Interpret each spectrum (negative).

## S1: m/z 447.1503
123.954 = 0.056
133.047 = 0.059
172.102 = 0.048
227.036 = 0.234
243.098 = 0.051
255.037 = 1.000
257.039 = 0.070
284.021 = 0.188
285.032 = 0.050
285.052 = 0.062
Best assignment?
Candidate ion formulas, none certain: C20H23N4O8- 0.24. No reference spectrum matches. It comes off at 15 s. Energy setting: 20.

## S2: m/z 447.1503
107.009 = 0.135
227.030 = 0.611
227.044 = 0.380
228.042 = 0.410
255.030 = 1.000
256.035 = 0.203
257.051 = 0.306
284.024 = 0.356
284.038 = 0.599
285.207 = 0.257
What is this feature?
Candidate ion formulas, none certain: C20H23N4O8- 0.27. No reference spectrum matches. It comes off at 15 s. Energy setting: 20.

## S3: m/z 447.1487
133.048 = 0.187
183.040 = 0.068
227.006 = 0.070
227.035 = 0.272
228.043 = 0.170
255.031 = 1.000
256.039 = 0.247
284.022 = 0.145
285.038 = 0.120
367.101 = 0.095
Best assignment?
No formula scored well. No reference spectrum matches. It comes off at 16 s. Energy setting: 20.

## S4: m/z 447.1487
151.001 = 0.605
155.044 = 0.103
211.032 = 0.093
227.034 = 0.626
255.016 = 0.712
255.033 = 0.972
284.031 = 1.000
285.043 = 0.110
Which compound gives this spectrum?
Candidate ion formulas, none certain: C24H23N4O3S- 0.11. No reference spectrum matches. It comes off at 16 s. Energy setting: 20.

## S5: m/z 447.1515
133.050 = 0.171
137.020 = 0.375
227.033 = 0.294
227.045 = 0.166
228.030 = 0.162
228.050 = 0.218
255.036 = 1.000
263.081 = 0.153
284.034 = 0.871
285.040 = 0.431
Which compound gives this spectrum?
Candidate ion formulas, none certain: C20H23N4O8- 0.30. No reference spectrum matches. It comes off at 16 s. Energy setting: 20.

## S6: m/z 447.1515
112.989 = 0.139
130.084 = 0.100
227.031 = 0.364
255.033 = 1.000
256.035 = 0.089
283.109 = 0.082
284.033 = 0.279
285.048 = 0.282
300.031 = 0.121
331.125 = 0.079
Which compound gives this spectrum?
Candidate ion formulas, none certain: C20H23N4O8- 0.23. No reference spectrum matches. It comes off at 17 s. Energy setting: 20.

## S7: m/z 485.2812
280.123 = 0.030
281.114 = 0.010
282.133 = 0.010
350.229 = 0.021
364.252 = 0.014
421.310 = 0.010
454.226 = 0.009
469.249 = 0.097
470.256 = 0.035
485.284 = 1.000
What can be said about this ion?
Tentative composition C29H42O4P-. It comes off at 105 s. Energy setting: 20.
Fragment ions: 485.284: precursor | 469.249: C28H38O4P- (CH4 lost)
Structure candidates for C29H43O4P [M-H]-, most likely first: CC(C)(C)c1cc2c(c(C(C)(C)C)c1)OP(=O)(O)Oc1c(cc(C(C)(C)C)cc1C(C)(C)C)C2: 0.45 | not listed: 0.55

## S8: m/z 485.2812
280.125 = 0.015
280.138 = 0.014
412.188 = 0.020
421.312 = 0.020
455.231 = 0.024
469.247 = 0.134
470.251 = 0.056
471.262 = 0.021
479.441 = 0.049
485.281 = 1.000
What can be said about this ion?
Tentatively CC(C)(C)c1cc2c(c(C(C)(C)C)c1)OP(=O)(O)Oc1c(cc(C(C)(C)C)cc1C(C)(C)C)C2 (C29H43O4P, [M-H]-). This scan alone may not settle the call. It comes off at 105 s. Energy setting: 20.
Fragment ions: 485.281: precursor | 471.262: C28H40O4P- (CH2 lost) | 469.247: C28H38O4P- (CH4 lost) | 455.231: C27H36O4P- (C2H6 lost)
Structure candidates for C29H43O4P [M-H]-, most likely first: CC(C)(C)c1cc2c(c(C(C)(C)C)c1)OP(=O)(O)Oc1c(cc(C(C)(C)C)cc1C(C)(C)C)C2: 0.58 | not listed: 0.42

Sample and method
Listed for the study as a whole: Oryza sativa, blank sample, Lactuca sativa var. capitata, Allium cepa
MS platform: Waters Xevo G2 Q-Tof
Run details: tissue: leaf, stem; organism: Cucurbita maxima; growth med: soil (promix and vermiculite); cultivar: Ebisu
Title: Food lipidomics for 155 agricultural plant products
